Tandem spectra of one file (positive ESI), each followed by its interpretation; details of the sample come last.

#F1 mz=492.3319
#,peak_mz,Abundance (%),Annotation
1,104.0707,100,C4H10NO2+
2,105.0717,6,
3,239.1252,10,
4,240.1293,4,
5,251.1685,3,
6,298.1367,3,
7,374.1956,4,
8,471.3438,3,
9,490.2826,4,
10,492.3298,56,C28H46NO6+ precursor
Interpretation: Best ion formula, uncertain: C28H46NO6+. Class: Steroids and steroid derivatives. RT = 3.9 min

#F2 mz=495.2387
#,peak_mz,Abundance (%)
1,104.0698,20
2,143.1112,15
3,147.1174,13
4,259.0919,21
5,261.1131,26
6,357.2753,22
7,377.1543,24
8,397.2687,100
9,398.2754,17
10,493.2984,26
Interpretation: Best ion formula, uncertain: C24H40NaO7S+. RT = 4.2 min

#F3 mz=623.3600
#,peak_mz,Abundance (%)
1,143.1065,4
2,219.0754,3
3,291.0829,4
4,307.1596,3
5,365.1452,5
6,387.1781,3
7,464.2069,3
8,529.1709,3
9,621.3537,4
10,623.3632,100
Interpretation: Best ion formula, uncertain: C28H56NaO13+. This ion alone may not settle the call. RT = 4.2 min

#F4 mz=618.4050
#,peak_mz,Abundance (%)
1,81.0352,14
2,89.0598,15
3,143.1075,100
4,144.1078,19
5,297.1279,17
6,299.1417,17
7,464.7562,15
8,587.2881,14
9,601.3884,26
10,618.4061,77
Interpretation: Best ion formula, uncertain: C28H60NO13+. This scan alone may not settle the call. RT = 4.3 min

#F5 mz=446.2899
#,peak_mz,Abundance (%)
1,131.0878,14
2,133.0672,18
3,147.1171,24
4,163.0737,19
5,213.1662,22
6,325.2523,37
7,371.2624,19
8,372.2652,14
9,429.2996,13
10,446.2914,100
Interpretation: Ion formula C26H40NO5+; adduct and structure open. RT = 4.4 min

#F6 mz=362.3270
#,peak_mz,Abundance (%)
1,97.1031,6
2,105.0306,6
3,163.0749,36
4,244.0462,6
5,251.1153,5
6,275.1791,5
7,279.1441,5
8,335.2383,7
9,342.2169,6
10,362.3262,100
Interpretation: No confident match or formula. RT = 4.7 min

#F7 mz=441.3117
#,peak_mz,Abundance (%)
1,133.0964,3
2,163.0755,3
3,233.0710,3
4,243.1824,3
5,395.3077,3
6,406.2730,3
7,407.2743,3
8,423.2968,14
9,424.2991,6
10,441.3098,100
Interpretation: Best ion formula, uncertain: C27H41N2O3+. This scan alone may not settle the call. RT = 4.8 min

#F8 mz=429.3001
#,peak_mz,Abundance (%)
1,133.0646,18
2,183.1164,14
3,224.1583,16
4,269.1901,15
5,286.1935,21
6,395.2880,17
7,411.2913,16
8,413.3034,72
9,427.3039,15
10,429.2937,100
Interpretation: Formula candidates: C27H41O4+ (score 0.65, explains 36%). If C27H41O4+: fragments: 269.1901 C19H25O+, 183.1164 C14H15+, 133.0646 C9H9O+. RT = 4.8 min

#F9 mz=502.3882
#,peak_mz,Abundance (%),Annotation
1,128.0700,91,C6H10NO2+
2,129.0749,14,
3,224.1709,11,
4,233.1609,12,
5,261.1100,19,
6,262.1133,11,
7,430.2343,10,
8,485.3569,10,
9,500.2509,12,
10,502.3881,100,C31H52NO4+ precursor
Interpretation: Best ion formula, uncertain: C31H52NO4+. RT = 4.8 min

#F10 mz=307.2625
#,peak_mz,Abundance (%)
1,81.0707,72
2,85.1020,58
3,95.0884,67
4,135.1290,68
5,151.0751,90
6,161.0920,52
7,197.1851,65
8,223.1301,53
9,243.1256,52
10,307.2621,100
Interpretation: Best ion formula, uncertain: C20H35O2+. RT = 4.8 min

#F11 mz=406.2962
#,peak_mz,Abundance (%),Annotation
1,145.1037,12,
2,147.1163,22,C11H15+
3,199.1481,12,C15H19+
4,325.2526,46,C23H33O+ loss of CH7NO3
5,326.2551,13,
6,353.2484,23,C24H33O2+ loss of 2 H2O + NH3
7,371.2593,100,
8,372.2589,20,
9,389.2685,77,C24H37O4+ loss of NH3
10,390.2713,14,
Interpretation: Ion formula C24H40NO4+; adduct and structure open. This scan alone may not settle the call. RT = 5.0 min.
Ranked candidates for C24H36O4 [M+NH4]+: 3,12-Diketocholanic acid, CC(CCC(=O)O)C1CCC2C3CCC4CC(=O)CCC4(C)C3CC(=O)C12C, p=0.23 | 3,7-Diketocholanic acid, CC(CCC(=O)O)C1CCC2C3C(=O)CC4CC(=O)CCC4(C)C3CCC12C, p=0.05 | none of these, p=0.72

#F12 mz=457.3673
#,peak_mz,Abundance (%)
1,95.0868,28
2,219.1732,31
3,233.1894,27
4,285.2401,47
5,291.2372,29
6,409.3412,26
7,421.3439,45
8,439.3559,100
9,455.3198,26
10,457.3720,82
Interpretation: Losses from the precursor: H2O to 439.3559. RT = 5.2 min

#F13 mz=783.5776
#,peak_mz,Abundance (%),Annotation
1,337.2530,21,C24H33O+
2,355.2637,57,C24H35O2+
3,356.2664,15,
4,357.2789,100,C24H37O2+
5,358.2825,24,
6,373.2742,59,C24H37O3+
7,374.2775,16,
8,375.2885,17,C24H39O3+
9,781.5627,12,
10,783.5753,14,C48H79O8+ precursor
Interpretation: Tentatively CC(CCC(=O)O)C1CCC2C3C(O)CC4CC(OC(=O)CCC(C)C5CCC6C7C(O)CC8CC(O)CCC8(C)C7CC(O)C56C)CCC4(C)C3CCC12C or a related isomer (C48H78O8, [M+H]+). RT = 5.3 min.
Ranked candidates for C48H78O8 [M+H]+: CC(CCC(=O)O)C1CCC2C3C(O)CC4CC(OC(=O)CCC(C)C5CCC6C7C(O)CC8CC(O)CCC8(C)C7CC(O)C56C)CCC4(C)C3CCC12C, p=0.38 | CC(CCC(=O)OC1CCC2(C)C(C1)CC(O)C1C2CC(O)C2(C)C(C(C)CCC(=O)O)CCC12)C1CCC2C3CCC4CC(O)CCC4(C)C3CC(O)C12C, p=0.10 | CC(CCC(=O)OC1CCC2(C)C(C1)CC(O)C1C2CC(O)C2(C)C(C(C)CCC(=O)O)CCC12)C1CCC2C3C(O)CC4CC(O)CCC4(C)C3CCC12C, p=0.07 | none of these, p=0.45

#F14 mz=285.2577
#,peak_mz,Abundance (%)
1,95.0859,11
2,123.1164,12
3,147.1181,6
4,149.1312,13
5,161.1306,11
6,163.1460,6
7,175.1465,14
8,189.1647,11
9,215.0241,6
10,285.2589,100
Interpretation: Best ion formula, uncertain: C21H33+. RT = 5.4 min

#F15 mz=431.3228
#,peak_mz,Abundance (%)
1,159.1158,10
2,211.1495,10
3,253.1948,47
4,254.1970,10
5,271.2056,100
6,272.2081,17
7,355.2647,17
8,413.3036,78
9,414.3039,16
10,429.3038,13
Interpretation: Unassigned. RT = 5.9 min

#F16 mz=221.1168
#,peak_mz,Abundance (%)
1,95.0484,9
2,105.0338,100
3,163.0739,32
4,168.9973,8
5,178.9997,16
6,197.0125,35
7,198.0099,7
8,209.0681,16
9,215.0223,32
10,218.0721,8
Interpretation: Likely formula C13H16O3 ([M+H]+, ion C13H17O3+). RT = 6.0 min

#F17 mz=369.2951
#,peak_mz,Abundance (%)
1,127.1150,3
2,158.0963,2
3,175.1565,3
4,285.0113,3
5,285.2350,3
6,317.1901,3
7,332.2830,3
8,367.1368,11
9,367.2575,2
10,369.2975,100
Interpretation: By mass alone: 158.0963 C11H12N+. RT = 7.1 min

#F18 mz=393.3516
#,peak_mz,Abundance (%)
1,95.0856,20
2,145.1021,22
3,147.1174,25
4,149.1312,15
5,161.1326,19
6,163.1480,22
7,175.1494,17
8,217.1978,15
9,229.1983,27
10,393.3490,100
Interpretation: Ion formula C29H45+; adduct and structure open. This ion alone may not settle the call. RT = 7.2 min

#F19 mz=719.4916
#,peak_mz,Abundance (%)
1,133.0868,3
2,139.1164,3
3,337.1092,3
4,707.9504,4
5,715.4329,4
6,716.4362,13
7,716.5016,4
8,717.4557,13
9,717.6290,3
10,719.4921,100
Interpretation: Ion formula C36H72NaO12+; adduct and structure open. This ion alone may not settle the call. RT = 7.5 min

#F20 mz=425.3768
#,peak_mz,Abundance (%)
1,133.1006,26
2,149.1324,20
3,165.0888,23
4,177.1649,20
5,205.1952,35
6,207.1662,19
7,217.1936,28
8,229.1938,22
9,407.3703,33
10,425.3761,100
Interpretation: Ion formula C30H49O+; adduct and structure open. RT = 7.5 min

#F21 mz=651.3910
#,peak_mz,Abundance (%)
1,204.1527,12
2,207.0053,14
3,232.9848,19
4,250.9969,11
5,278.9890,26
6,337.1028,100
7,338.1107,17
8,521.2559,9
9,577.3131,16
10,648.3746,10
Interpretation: Best ion formula, uncertain: C39H55O8+. This scan alone may not settle the call. RT = 7.9 min

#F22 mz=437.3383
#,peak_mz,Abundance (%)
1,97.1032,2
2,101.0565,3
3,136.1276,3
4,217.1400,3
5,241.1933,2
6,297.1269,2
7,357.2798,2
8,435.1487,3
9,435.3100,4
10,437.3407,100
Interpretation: Ion formula C28H46NaO2+; adduct and structure open. This ion alone may not settle the call. RT = 8.1 min

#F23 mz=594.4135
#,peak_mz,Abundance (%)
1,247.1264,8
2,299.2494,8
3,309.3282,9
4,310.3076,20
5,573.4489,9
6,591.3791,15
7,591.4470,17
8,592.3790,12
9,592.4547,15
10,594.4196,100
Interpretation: Unassigned. RT = 8.3 min

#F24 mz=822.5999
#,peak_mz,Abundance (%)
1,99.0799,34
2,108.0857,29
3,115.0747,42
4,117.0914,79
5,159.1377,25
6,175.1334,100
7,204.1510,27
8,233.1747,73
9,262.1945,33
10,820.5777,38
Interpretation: By mass alone: 159.1377 C9H19O2+, 117.0914 C6H13O2+. RT = 9.0 min

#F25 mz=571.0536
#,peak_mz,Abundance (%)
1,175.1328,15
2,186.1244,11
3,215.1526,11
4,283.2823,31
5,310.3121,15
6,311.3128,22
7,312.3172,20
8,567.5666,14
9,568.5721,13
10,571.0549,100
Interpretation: Unknown. RT = 9.0 min

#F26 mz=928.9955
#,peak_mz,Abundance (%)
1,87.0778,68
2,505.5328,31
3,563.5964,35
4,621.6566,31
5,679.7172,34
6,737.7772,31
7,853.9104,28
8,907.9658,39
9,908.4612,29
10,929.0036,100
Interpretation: No confident match or formula. RT = 9.7 min

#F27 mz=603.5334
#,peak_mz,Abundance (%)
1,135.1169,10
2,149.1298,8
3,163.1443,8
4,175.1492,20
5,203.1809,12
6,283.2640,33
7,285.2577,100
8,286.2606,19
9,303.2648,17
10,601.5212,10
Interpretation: By mass alone: 135.1169 C10H15+. RT = 9.7 min

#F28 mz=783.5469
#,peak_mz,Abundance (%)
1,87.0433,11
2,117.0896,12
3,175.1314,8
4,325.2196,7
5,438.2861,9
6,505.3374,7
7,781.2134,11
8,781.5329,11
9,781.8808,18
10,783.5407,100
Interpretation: By mass alone: 87.0433 C4H7O2+. RT = 9.8 min

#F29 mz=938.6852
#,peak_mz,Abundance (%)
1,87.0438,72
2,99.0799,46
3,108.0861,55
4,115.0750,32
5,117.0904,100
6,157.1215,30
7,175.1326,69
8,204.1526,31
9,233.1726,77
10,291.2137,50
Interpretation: By mass alone: 115.0750 C6H11O2+, 87.0438 C4H7O2+. RT = 9.8 min

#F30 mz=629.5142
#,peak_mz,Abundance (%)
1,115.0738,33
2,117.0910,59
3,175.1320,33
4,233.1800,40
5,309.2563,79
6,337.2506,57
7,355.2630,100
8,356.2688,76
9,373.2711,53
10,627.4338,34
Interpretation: Ion formula C40H69O5+; adduct and structure open. RT = 9.9 min

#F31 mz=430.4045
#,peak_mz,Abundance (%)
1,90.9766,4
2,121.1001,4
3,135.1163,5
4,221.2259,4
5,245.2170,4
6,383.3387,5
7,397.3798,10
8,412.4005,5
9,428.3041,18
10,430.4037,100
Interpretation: Best ion formula, uncertain: C29H52NO+. This scan alone may not settle the call. RT = 9.9 min

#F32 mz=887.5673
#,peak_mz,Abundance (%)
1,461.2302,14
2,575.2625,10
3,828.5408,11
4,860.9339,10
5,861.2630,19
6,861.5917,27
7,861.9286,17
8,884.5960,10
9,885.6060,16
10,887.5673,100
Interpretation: Best ion formula, uncertain: C55H75N4O6+. This scan alone may not settle the call. RT = 10.9 min

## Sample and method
Species: Homo sapiens
MS platform: maXis
Study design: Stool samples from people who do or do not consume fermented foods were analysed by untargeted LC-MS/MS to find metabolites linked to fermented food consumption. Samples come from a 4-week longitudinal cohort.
Material: feces
Project: Danone fermentation study
Keywords: fecal, fermentation, fermented foods
